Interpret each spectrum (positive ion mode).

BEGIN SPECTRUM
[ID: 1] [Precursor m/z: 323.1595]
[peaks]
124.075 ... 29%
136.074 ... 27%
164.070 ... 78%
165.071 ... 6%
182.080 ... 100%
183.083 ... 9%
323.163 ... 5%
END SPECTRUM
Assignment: Tentative composition C16H23N2O5+. Estimated probability 0.51. Retention time: 2.8 min.
Peak assignments: 182.080 = C9H12NO3+; 164.070 = C9H10NO2+; 124.075 = C7H10NO+

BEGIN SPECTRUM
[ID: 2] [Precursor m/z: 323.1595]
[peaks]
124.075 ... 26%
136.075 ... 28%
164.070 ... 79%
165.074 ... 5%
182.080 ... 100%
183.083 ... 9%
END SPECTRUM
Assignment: Tentative composition C16H23N2O5+. Estimated probability 0.51. Retention time: 2.8 min.
Peak assignments: 182.080 = C9H12NO3+; 164.070 = C9H10NO2+; 136.075 = C8H10NO+; 124.075 = C7H10NO+

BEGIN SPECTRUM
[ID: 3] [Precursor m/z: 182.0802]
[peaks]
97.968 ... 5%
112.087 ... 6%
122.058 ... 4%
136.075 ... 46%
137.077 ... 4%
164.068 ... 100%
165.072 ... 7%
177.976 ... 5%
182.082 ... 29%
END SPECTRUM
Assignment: Ion formula C9H12NO3+; adduct and structure open. A better scan would help confirm this. Retention time: 2.8 min.

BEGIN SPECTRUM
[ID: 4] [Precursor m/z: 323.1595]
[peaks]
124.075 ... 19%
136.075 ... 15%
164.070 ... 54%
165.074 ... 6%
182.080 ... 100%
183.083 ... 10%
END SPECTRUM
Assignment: Tentative composition C16H23N2O5+. Estimated probability 0.51. Retention time: 2.8 min.
Peak assignments: 182.080 = C9H12NO3+; 164.070 = C9H10NO2+; 136.075 = C8H10NO+; 124.075 = C7H10NO+

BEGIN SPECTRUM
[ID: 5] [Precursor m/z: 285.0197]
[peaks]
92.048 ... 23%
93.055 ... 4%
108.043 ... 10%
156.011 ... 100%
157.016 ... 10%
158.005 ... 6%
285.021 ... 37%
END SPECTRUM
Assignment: Tentatively Sulfaclozine, Nc1ccc(S(=O)(=O)Nc2cncc(Cl)n2)cc1 or a related isomer (C10H9ClN4O2S, [M+H]+). A better scan would help confirm this. Estimated probability 0.60. Retention time: 2.8 min.
Peak assignments: 285.021 = precursor; 156.011 = C6H6NO2S+
Ranked candidates for C10H9ClN4O2S [M+H]+: Sulfachloropyridazine, Nc1ccc(S(=O)(=O)Nc2ccc(Cl)nn2)cc1 (30%); Sulfaclozine, Nc1ccc(S(=O)(=O)Nc2cncc(Cl)n2)cc1 (30%); not listed (40%)

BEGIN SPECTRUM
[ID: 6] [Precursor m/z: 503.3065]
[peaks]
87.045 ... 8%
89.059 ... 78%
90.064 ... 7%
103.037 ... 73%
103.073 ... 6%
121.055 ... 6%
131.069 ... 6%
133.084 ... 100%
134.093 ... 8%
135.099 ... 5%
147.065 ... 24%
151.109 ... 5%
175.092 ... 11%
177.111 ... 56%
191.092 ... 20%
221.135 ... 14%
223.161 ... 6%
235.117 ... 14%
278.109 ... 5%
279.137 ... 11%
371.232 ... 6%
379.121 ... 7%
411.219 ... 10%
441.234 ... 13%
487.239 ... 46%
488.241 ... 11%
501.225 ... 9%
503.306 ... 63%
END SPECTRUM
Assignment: Ion formula C22H47O12+; adduct and structure open. A better scan would help confirm this. Retention time: 2.8 min.

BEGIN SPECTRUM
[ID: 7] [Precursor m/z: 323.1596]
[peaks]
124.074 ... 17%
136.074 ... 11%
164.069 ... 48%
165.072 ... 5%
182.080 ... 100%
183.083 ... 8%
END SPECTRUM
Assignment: Tentative composition C16H23N2O5+. Estimated probability 0.51. Retention time: 2.8 min.
Peak assignments: 182.080 = C9H12NO3+; 164.069 = C9H10NO2+

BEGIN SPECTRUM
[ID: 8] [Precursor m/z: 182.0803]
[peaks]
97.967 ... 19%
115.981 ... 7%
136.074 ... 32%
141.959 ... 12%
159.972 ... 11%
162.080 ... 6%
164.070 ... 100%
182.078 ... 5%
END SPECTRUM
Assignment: Ion C9H12NO3+, likely [M+H]+ of C9H11NO3; structure open. A better scan would help confirm this. Estimated probability 0.88. Retention time: 2.8 min.
Peak assignments: 164.070 = C9H10NO2+

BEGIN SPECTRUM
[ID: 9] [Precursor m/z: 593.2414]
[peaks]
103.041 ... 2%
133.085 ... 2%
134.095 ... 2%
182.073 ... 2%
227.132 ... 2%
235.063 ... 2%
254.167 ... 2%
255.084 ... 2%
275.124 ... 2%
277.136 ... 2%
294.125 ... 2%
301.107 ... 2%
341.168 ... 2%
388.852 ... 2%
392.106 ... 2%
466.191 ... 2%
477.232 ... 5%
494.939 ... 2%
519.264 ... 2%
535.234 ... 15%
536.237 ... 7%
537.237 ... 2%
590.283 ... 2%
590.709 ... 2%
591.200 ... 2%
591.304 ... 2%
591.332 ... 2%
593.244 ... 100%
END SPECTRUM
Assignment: Low-mass fragments fit 134.095 C9H12N+. Formula: undetermined. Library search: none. Retention time: 2.8 min.

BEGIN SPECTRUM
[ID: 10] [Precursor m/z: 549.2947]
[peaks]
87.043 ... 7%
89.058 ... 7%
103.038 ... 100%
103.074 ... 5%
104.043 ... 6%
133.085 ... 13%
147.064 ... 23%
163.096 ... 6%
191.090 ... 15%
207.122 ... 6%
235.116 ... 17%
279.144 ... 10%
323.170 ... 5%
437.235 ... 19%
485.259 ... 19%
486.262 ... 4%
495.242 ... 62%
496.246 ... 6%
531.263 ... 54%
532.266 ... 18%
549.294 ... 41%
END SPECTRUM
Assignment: Low-mass fragments fit 103.038 C4H7O3+, 87.043 C4H7O2+. Formula: undetermined. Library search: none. Retention time: 2.8 min.

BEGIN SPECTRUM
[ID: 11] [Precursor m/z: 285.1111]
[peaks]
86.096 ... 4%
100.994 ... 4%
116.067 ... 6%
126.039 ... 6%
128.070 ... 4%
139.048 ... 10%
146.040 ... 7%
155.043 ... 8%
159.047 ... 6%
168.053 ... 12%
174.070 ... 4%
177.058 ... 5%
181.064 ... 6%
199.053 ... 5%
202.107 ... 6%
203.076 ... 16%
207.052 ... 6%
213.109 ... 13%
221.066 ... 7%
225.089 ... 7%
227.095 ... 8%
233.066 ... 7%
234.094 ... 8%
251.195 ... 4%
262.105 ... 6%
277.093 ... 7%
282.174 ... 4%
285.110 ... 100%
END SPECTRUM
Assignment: Neutral losses: C2H4O2 to 225.089. Low-mass fragments fit 86.096 C5H12N+. Often a marker: 86.096 (leucine or isoleucine immonium); isomers are possible. Formula: undetermined. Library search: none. Retention time: 2.8 min.

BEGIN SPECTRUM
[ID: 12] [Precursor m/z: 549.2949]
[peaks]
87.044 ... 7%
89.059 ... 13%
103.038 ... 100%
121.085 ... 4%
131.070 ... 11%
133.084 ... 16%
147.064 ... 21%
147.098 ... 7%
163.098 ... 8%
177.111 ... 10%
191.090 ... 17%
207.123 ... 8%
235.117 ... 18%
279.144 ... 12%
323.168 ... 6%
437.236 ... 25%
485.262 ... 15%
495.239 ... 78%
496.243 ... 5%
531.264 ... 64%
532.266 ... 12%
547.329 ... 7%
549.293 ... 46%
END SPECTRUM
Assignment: Low-mass fragments fit 131.070 C6H11O3+, 103.038 C4H7O3+, 89.059 C4H9O2+, 87.044 C4H7O2+. Formula: undetermined. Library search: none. Retention time: 2.9 min.

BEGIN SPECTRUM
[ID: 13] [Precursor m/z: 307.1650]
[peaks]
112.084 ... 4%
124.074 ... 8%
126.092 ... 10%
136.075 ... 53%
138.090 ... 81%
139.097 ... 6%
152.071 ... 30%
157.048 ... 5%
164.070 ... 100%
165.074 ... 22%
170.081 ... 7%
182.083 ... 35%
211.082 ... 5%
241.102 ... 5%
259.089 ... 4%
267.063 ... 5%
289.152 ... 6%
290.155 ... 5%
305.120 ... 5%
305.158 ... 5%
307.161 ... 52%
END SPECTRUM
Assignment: Low-mass fragments fit 152.071 C8H10NO2+, 126.092 C7H12NO+. Formula: undetermined. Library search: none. Retention time: 2.9 min.

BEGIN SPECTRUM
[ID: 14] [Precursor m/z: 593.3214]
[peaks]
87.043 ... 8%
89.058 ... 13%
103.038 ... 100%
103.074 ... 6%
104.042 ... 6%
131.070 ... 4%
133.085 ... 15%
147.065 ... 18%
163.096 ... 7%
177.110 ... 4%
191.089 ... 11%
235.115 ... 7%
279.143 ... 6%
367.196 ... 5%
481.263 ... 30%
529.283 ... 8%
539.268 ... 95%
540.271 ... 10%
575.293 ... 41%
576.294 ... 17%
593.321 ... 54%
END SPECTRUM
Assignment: Low-mass fragments fit 103.038 C4H7O3+, 87.043 C4H7O2+. Formula: undetermined. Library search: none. Retention time: 2.9 min.

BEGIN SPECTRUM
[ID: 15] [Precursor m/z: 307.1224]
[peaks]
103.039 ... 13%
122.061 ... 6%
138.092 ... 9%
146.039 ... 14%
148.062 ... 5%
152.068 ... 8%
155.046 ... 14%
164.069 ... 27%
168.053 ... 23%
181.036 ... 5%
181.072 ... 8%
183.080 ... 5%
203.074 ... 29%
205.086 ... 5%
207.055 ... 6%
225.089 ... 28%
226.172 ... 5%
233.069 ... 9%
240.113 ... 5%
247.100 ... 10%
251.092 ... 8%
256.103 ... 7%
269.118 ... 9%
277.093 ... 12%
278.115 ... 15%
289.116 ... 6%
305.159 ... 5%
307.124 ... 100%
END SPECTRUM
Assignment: Neutral losses: C2H4O2 to 247.100. Low-mass fragments fit 138.092 C8H12NO+, 103.039 C4H7O3+. Formula: undetermined. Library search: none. Retention time: 2.9 min.

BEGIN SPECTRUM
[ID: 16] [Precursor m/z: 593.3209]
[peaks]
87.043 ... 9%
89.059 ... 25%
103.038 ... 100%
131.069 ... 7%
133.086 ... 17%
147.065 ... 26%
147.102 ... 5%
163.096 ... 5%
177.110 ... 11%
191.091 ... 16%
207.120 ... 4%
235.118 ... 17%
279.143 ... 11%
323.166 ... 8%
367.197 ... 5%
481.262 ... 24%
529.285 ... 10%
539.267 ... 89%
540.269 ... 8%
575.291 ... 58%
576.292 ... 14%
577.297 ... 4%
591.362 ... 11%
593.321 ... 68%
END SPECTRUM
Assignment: Low-mass fragments fit 147.102 C7H15O3+, 103.038 C4H7O3+, 89.059 C4H9O2+, 87.043 C4H7O2+. Often a marker: 89.059 (polyethylene glycol unit); isomers are possible. Formula: undetermined. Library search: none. Retention time: 2.9 min.

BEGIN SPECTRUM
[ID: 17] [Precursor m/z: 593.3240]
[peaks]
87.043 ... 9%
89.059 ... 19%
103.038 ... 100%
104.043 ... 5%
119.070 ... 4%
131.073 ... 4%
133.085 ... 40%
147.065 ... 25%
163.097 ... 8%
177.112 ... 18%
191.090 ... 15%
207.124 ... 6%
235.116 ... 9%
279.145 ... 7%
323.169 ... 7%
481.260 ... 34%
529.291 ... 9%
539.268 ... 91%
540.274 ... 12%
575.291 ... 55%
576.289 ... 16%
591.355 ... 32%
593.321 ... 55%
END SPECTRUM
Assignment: Low-mass fragments fit 103.038 C4H7O3+, 89.059 C4H9O2+, 87.043 C4H7O2+. Often a marker: 89.059 (polyethylene glycol unit); isomers are possible. Ranked ion formulas (unconfirmed): C31H49N2O7S+ 0.17. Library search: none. Retention time: 3.0 min.

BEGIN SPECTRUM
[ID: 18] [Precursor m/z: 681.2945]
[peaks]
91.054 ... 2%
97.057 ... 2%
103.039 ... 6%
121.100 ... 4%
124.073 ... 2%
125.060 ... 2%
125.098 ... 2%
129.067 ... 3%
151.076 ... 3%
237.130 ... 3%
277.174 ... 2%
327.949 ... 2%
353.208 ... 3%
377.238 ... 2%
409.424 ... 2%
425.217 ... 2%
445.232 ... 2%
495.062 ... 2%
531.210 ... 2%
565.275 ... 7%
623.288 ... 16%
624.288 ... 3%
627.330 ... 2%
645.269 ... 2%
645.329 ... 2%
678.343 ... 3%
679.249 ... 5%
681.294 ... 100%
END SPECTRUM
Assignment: Low-mass fragments fit 125.060 C7H9O2+, 103.039 C4H7O3+, 91.054 C7H7+. Formula: undetermined. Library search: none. Retention time: 3.0 min.

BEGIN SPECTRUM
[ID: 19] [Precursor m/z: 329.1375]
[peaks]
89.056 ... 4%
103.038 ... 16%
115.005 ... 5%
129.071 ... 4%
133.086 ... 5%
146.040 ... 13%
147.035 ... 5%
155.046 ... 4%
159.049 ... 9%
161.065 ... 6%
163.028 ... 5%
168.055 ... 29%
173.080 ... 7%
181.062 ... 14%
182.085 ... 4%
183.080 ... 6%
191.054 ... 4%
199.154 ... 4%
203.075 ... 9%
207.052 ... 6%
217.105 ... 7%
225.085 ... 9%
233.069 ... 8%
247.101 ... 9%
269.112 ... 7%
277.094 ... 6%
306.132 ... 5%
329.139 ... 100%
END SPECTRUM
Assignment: Neutral losses: C6H10O4 to 183.080. Low-mass fragments fit 103.038 C4H7O3+. Formula: undetermined. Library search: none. Retention time: 3.0 min.

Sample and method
Organism or sample type: Homo sapiens
Mass spectrometer: maXis impact HD
Preparation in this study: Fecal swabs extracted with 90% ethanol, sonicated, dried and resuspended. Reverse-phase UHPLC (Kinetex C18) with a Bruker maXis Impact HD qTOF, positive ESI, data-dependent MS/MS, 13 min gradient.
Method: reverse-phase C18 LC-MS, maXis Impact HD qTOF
Extract: 90% ethanol-water
Material: stool (fecal swab)
Dataset: American Gut Phase 1 - Metabolomics
Keywords: human, stool, fecal, metabolome
Repository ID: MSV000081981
